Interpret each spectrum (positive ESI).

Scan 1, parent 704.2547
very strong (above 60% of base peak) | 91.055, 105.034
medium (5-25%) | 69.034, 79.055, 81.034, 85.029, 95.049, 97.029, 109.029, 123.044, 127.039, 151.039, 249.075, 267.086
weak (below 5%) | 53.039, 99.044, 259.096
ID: Candidate ion formulas, none certain: C34H42NO15+, score 0.69. The first would be C34H38O15 as [M+NH4]+. Assuming C34H42NO15+: fragments: 267.086 C13H15O6+, 259.096 C15H15O4+, 249.075 C13H13O5+, 151.039 C8H7O3+, 127.039 C6H7O3+, 123.044 C7H7O2+, 109.029 C6H5O2+, 105.034 C7H5O+, 97.029 C5H5O2+, 95.049 C6H7O+, 91.055 C7H7+, 85.029 C4H5O2+, 81.034 C5H5O+, 79.055 C6H7+, 69.034 C4H5O+. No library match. Energy setting: 27.5.

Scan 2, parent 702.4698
very strong (above 60% of base peak) | 184.073 [C5H15NO4P+]
strong (25-60%) | 86.097 [C5H12N+], 125.000 [C2H6O4P+]
medium (5-25%) | 60.082 [C3H10N+], 702.469 [precursor]
weak (below 5%) | 71.074, 98.984 [H4O4P+], 104.107
ID: Tentative composition C37H69NO9P+. Energy setting: 27.5.

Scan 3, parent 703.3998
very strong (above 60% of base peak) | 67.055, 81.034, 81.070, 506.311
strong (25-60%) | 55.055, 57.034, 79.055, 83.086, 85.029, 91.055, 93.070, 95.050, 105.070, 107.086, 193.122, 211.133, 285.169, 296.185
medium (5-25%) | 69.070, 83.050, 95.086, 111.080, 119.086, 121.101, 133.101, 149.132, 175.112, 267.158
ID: By mass alone: 149.132 C11H17+, 133.101 C10H13+, 121.101 C9H13+, 119.086 C9H11+, 111.080 C7H11O+, 107.086 C8H11+, 105.070 C8H9+, 95.086 C7H11+, 95.050 C6H7O+, 93.070 C7H9+, 91.055 C7H7+, 85.029 C4H5O2+, 83.086 C6H11+, 83.050 C5H7O+, 81.070 C6H9+, 81.034 C5H5O+, 79.055 C6H7+, 69.070 C5H9+, 67.055 C5H7+. Often a marker: 91.055 (benzyl or tropylium); isomers are possible. No formula scored well. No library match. Energy setting: 27.5.

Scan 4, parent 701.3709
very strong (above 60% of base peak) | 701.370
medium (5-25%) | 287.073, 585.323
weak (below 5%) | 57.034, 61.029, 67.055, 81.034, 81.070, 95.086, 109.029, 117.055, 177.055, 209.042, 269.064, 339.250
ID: Candidate ion formulas, none certain: C33H58NaO14+, score 0.54. The first would be C33H58O14 as [M+Na]+. Assuming C33H58NaO14+: fragment formulas: 585.323 C28H50NaO11+, 339.250 C18H36NaO4+, 287.073 C10H16NaO8+, 269.064 C10H14NaO7+, 117.055 C5H9O3+, 81.070 C6H9+, 57.034 C3H5O+. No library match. Energy setting: 27.5.

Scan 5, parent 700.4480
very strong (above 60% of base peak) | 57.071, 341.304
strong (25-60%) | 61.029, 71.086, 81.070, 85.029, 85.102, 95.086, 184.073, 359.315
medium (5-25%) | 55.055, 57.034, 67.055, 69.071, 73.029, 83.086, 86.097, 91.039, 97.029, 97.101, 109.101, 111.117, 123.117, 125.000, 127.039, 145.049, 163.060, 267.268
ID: By mass alone: 127.039 C6H7O3+, 123.117 C9H15+, 111.117 C8H15+, 109.101 C8H13+, 97.101 C7H13+, 97.029 C5H5O2+, 95.086 C7H11+, 91.039 C3H7O3+, 86.097 C5H12N+, 85.102 C6H13+, 85.029 C4H5O2+, 83.086 C6H11+, 81.070 C6H9+, 73.029 C3H5O2+, 71.086 C5H11+, 69.071 C5H9+, 67.055 C5H7+. No formula scored well. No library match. Energy setting: 27.5.

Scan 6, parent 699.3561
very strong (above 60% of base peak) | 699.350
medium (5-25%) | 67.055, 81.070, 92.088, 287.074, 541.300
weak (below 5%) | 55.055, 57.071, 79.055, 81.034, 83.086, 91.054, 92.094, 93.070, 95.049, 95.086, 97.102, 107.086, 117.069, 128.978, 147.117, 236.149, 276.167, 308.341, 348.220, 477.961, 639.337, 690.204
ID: Precursor loses C2H4O2 to 639.337. By mass alone: 147.117 C11H15+, 107.086 C8H11+, 97.102 C7H13+, 95.086 C7H11+, 95.049 C6H7O+, 93.070 C7H9+, 91.054 C7H7+, 81.070 C6H9+, 81.034 C5H5O+, 67.055 C5H7+, 57.071 C4H9+, 55.055 C4H7+. Often a marker: 91.054 (benzyl or tropylium); isomers are possible. No formula scored well. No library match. Energy setting: 27.5.

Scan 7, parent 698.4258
very strong (above 60% of base peak) | 145.028 [C9H5O2+], 177.054 [C10H9O3+]
strong (25-60%) | 117.034 [C8H5O+]
medium (5-25%) | 89.039 [C7H5+], 149.060 [C9H9O2+]
weak (below 5%) | 81.070, 91.055, 93.070, 95.086, 105.070, 107.086 [C8H11+], 119.086 [C9H11+], 121.101, 131.086, 133.101, 134.036, 135.044, 145.101 [C11H13+], 147.117, 159.117, 173.132, 187.148, 189.163, 201.163, 405.314, 423.324, 451.320, 469.326
ID: C40H60NO9+; most likely C40H56O9 as [M+NH4]+. No structure assigned. Energy setting: 27.5.

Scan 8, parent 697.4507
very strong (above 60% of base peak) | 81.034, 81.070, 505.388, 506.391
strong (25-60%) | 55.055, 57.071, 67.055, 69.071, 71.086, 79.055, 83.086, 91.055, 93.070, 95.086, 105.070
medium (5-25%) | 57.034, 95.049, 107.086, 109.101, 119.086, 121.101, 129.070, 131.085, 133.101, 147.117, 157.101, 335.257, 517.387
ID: Precursor loses C6H12O6 to 517.387. By mass alone: 157.101 C12H13+, 147.117 C11H15+, 133.101 C10H13+, 131.085 C10H11+, 129.070 C10H9+, 121.101 C9H13+, 119.086 C9H11+, 109.101 C8H13+, 107.086 C8H11+, 105.070 C8H9+, 95.086 C7H11+, 95.049 C6H7O+, 93.070 C7H9+, 91.055 C7H7+, 83.086 C6H11+, 81.070 C6H9+, 81.034 C5H5O+, 79.055 C6H7+, 71.086 C5H11+, 69.071 C5H9+, 67.055 C5H7+. Often a marker: 91.055 (benzyl or tropylium); isomers are possible. No formula scored well. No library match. Energy setting: 27.5.

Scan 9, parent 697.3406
very strong (above 60% of base peak) | 697.338 [precursor]
medium (5-25%) | 61.029 [C2H5O2+], 67.055 [C5H7+], 69.034 [C4H5O+], 79.055 [C6H7+], 81.034 [C5H5O+], 81.070 [C6H9+], 85.029 [C4H5O2+], 91.055 [C7H7+], 93.070 [C7H9+], 95.086 [C7H11+], 97.029 [C5H5O2+], 105.034 [C7H5O+], 105.070 [C8H9+], 107.086 [C8H11+], 119.085 [C9H11+], 147.117 [C11H15+], 469.202
weak (below 5%) | 57.034 [C3H5O+], 73.029 [C3H5O2+], 91.039 [C3H7O3+], 95.049 [C6H7O+], 109.029 [C6H5O2+], 109.101 [C8H13+], 121.101 [C9H13+], 147.044 [C9H7O2+], 193.123 [C12H17O2+], 251.125
ID: Tentative composition C33H54NaO14+. Energy setting: 27.5.

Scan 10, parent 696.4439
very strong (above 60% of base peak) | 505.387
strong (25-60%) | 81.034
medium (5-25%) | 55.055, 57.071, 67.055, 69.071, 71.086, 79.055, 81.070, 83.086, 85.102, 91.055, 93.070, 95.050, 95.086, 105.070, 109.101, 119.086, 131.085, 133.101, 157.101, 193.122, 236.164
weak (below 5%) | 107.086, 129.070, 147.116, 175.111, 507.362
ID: Candidate ion formulas, none certain: C34H67NO11P+, score 0.61. The first would be C34H66NO11P as [M+H]+. Assuming C34H67NO11P+: peaks explained: 505.387 C31H53O5+, 236.164 C14H22NO2+, 193.122 C12H17O2+, 175.111 C12H15O+, 157.101 C12H13+, 133.101 C10H13+, 131.085 C10H11+, 129.070 C10H9+, 119.086 C9H11+, 109.101 C8H13+, 107.086 C8H11+, 105.070 C8H9+, 95.086 C7H11+, 95.050 C6H7O+, 93.070 C7H9+, 91.055 C7H7+, 85.102 C6H13+, 83.086 C6H11+, 81.070 C6H9+, 81.034 C5H5O+, 79.055 C6H7+, 71.086 C5H11+, 69.071 C5H9+, 67.055 C5H7+, 57.071 C4H9+, 55.055 C4H7+. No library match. Energy setting: 27.5.

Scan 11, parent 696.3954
very strong (above 60% of base peak) | 113.060 [C6H9O2+]
strong (25-60%) | 67.055 [C5H7+], 95.050 [C6H7O+], 373.237 [C23H33O4+]
medium (5-25%) | 57.034 [C3H5O+], 69.034 [C4H5O+], 71.050 [C4H7O+], 79.055 [C6H7+], 81.034 [C5H5O+], 81.071 [C6H9+], 85.029 [C4H5O2+], 85.065 [C5H9O+], 91.055 [C7H7+], 93.070 [C7H9+], 95.086 [C7H11+], 97.029 [C5H5O2+], 97.065 [C6H9O+], 105.034 [C7H5O+], 105.070 [C8H9+], 107.086 [C8H11+], 119.086 [C9H11+], 127.039 [C6H7O3+], 145.086 [C7H13O3+], 147.044 [C9H7O2+], 159.117 [C12H15+], 184.073 [C9H12O4+•], 337.215 [C23H29O2+], 355.226 [C23H31O3+]
ID: Tentatively COC1CC(OC2CCC3(C)C(CCC45CCC(C6=CC(=O)OC6)C(C)(CCC43)C5=O)C2)OC(C)C1OC1OC(CO)C(O)C(O)C1O or a related isomer (C36H54O12, [M+NH4]+). Energy setting: 27.5.

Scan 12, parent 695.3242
very strong (above 60% of base peak) | 695.323 [precursor]
medium (5-25%) | 61.029 [C2H5O2+], 67.055 [C5H7+], 79.055 [C6H7+], 81.034 [C5H5O+], 81.070 [C6H9+], 85.029 [C4H5O2+], 91.055 [C7H7+], 93.070 [C7H9+], 97.029 [C5H5O2+], 163.039 [C9H7O3+], 163.111 [C11H15O+], 249.109 [C12H18NaO4+], 467.188 [C21H32NaO10+], 469.204 [C21H34NaO10+]
weak (below 5%) | 69.034 [C4H5O+], 73.029 [C3H5O2+], 95.049 [C6H7O+], 95.086 [C7H11+], 105.034 [C7H5O+], 105.070 [C8H9+], 107.086 [C8H11+], 119.085 [C9H11+], 133.101 [C10H13+], 135.117 [C10H15+], 145.101 [C11H13+], 193.122 [C12H17O2+], 227.127 [C12H19O4+]
ID: Tentative composition C33H52NaO14+. Energy setting: 27.5.

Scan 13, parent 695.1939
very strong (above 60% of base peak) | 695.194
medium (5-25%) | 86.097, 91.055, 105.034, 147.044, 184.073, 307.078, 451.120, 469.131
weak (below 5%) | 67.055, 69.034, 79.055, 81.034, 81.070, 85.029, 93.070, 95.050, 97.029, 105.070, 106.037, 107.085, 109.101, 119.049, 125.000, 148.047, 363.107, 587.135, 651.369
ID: By mass alone: 109.101 C8H13+, 107.085 C8H11+, 105.070 C8H9+, 97.029 C5H5O2+, 95.050 C6H7O+, 93.070 C7H9+, 91.055 C7H7+, 86.097 C5H12N+, 85.029 C4H5O2+, 81.070 C6H9+, 81.034 C5H5O+, 79.055 C6H7+, 69.034 C4H5O+. Often a marker: 91.055 (benzyl or tropylium); isomers are possible. Candidate ion formulas, none certain: C30H35N2O17+, score 0.19. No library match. Energy setting: 27.5.

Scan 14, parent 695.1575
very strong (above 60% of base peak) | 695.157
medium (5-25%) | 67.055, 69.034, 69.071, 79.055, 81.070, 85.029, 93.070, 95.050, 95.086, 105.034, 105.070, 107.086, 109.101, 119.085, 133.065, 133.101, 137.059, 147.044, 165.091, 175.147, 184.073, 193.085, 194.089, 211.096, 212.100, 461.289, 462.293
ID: By mass alone: 133.101 C10H13+, 119.085 C9H11+, 109.101 C8H13+, 107.086 C8H11+, 105.070 C8H9+, 95.086 C7H11+, 95.050 C6H7O+, 93.070 C7H9+, 85.029 C4H5O2+, 81.070 C6H9+, 79.055 C6H7+, 69.071 C5H9+, 69.034 C4H5O+, 67.055 C5H7+. Candidate ion formulas, none certain: C29H31N2O18+, score 0.34. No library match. Energy setting: 27.5.

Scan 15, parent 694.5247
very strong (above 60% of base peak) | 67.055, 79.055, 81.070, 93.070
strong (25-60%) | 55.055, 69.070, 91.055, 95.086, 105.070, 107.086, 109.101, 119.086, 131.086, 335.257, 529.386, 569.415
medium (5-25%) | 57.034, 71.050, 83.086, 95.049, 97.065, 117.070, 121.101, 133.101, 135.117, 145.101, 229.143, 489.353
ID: By mass alone: 145.101 C11H13+, 135.117 C10H15+, 133.101 C10H13+, 131.086 C10H11+, 121.101 C9H13+, 119.086 C9H11+, 117.070 C9H9+, 109.101 C8H13+, 107.086 C8H11+, 105.070 C8H9+, 97.065 C6H9O+, 95.086 C7H11+, 95.049 C6H7O+, 93.070 C7H9+, 91.055 C7H7+, 83.086 C6H11+, 81.070 C6H9+, 79.055 C6H7+, 71.050 C4H7O+, 69.070 C5H9+. Often a marker: 91.055 (benzyl or tropylium); isomers are possible. No formula scored well. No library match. Energy setting: 27.5.

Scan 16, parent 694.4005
very strong (above 60% of base peak) | 159.065 [C7H11O4+]
strong (25-60%) | 81.034 [C5H5O+], 109.029 [C6H5O2+], 127.039 [C6H7O3+]
medium (5-25%) | 53.039 [C4H5+], 55.055 [C4H7+], 57.034 [C3H5O+], 67.055 [C5H7+], 69.034 [C4H5O+], 69.070 [C5H9+], 79.055 [C6H7+], 81.070 [C6H9+], 85.029 [C4H5O2+], 93.070 [C7H9+], 97.029 [C5H5O2+], 99.044 [C5H7O2+], 105.070 [C8H9+], 117.055 [C5H9O3+], 184.073 [C9H12O4+•], 187.060 [C8H11O5+], 247.080
weak (below 5%) | 61.029, 71.050 [C4H7O+], 86.097, 91.054 [C7H7+], 95.086 [C7H11+], 107.086 [C8H11+], 125.000
ID: C33H60NO14+; most likely C33H56O14 as [M+NH4]+. No structure assigned. Energy setting: 27.5.

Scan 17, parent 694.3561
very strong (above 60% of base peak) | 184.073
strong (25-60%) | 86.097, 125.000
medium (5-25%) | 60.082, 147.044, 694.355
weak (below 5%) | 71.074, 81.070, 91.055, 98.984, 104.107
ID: By mass alone: 86.097 C5H12N+. Candidate ion formulas, none certain: C37H53NNaO10+, score 0.20. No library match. Energy setting: 27.5.

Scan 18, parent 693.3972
very strong (above 60% of base peak) | 521.383 [C31H53O6+ (loss of C3H9O6P)]
strong (25-60%) | 55.055 [C4H7+], 69.071 [C5H9+], 81.070 [C6H9+], 83.086 [C6H11+], 147.117 [C11H15+]
medium (5-25%) | 57.071 [C4H9+], 67.055 [C5H7+], 71.086 [C5H11+], 79.055 [C6H7+], 91.055 [C7H7+], 93.070 [C7H9+], 95.086 [C7H11+], 97.101 [C7H13+], 105.070 [C8H9+], 107.086 [C8H11+], 119.086 [C9H11+], 121.101 [C9H13+], 123.117 [C9H15+], 165.127 [C11H17O+], 267.159 [C15H23O4+], 291.195 [C18H27O3+]
weak (below 5%) | 55.019 [C3H3O+], 97.065 [C6H9O+], 109.102 [C8H13+], 123.080, 292.198, 560.365
ID: Tentative composition C34H62O12P+. Energy setting: 27.5.

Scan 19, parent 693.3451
very strong (above 60% of base peak) | 693.345 [precursor]
medium (5-25%) | 67.055 [C5H7+], 79.055 [C6H7+], 81.034 [C5H5O+], 81.070 [C6H9+], 85.029 [C4H5O2+], 91.055 [C7H7+], 93.070 [C7H9+], 97.029 [C5H5O2+], 465.209 [C22H34NaO9+], 469.203 [C21H34NaO10+]
weak (below 5%) | 55.055 [C4H7+], 57.034 [C3H5O+], 61.029 [C2H5O2+], 69.034 [C4H5O+], 73.029 [C3H5O2+], 83.050 [C5H7O+], 83.086 [C6H11+], 91.039 [C3H7O3+], 95.049 [C6H7O+], 95.086 [C7H11+], 105.070 [C8H9+], 107.086 [C8H11+], 119.085 [C9H11+], 121.101 [C9H13+], 133.101 [C10H13+], 147.116 [C11H15+], 243.084 [C9H16NaO6+]
ID: C34H54NaO13+; most likely C34H54O13 as [M+Na]+. No structure assigned. Energy setting: 27.5.

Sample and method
Species named by the depositors: Prunus persica
Acquired on: Q Exactive
Dataset: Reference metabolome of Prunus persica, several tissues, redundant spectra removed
